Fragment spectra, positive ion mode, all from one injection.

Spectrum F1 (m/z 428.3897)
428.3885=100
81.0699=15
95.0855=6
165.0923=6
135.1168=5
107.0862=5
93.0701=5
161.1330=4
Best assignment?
Tentative composition C29H50NO+. A better scan would help confirm this. Observed at 21.8 min.
Peak formulas, by exact mass: 81.0699 C6H9+; 93.0701 C7H9+; 95.0855 C7H11+; 107.0862 C8H11+; 135.1168 C10H15+; 161.1330 C12H17+; 428.3885 C29H50NO+ (precursor)

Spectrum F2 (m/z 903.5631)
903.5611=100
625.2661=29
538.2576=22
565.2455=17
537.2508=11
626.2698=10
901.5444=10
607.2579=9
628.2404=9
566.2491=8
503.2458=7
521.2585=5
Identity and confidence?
Tentatively C=Cc1c(C)c2cc3nc(c4c5nc(cc6[nH]c(cc1[nH]2)c(C)c6CC)C(C)=C5C(=O)OC4(O)C(=O)OC)C(CCC(=O)OCC=C(C)CCCC(C)CCCC(C)CCCC(C)C)C3C or a related isomer (C55H74N4O7, [M+H]+). Class: Tetrapyrroles and derivatives. Observed at 21.9 min.
Possible structures for C55H74N4O7 [M+H]+ (probability): C=Cc1c(C)c2cc3nc(c4c5nc(cc6[nH]c(cc1[nH]2)c(C)c6CC)C(C)=C5C(=O)OC4(O)C(=O)OC)C(CCC(=O)OCC=C(C)CCCC(C)CCCC(C)CCCC(C)C)C3C, p=52%; CCC1=C(C)C2=NC1=CC1=C(C)C3=C(O)C(O)(C(=O)OC)C(=C4NC(=CC5=NC(=C2)C(C(C)=O)=C5C)C(C)C4CCC(=O)OCC=C(C)CCCC(C)CCCC(C)CCCC(C)C)C3=N1, p=3%; other, p=45%
Peak formulas, by exact mass: 521.2585 C34H35NO4+•; 537.2508 C32H33N4O4+; 565.2455 C33H33N4O5+; 607.2579 C35H35N4O6+; 625.2661 C35H37N4O7+; 903.5611 C55H75N4O7+ (precursor)

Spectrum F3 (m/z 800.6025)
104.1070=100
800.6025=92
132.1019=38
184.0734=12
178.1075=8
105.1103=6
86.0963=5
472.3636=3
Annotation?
Tentative composition C48H82NO8+. Observed at 21.8 min.
Peak formulas, by exact mass: 86.0963 C5H12N+; 104.1070 C5H14NO+; 132.1019 C6H14NO2+; 178.1075 C7H16NO4+; 800.6025 C48H82NO8+ (precursor)

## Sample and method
Sample origin: Orbicella faveolata
Acquired on: impact II
Study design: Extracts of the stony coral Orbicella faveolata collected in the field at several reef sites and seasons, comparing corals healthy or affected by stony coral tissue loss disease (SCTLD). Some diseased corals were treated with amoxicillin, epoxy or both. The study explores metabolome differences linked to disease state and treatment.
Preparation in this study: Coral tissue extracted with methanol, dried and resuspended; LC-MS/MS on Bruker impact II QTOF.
Material: coral tissue extract
Time: Winter
Title: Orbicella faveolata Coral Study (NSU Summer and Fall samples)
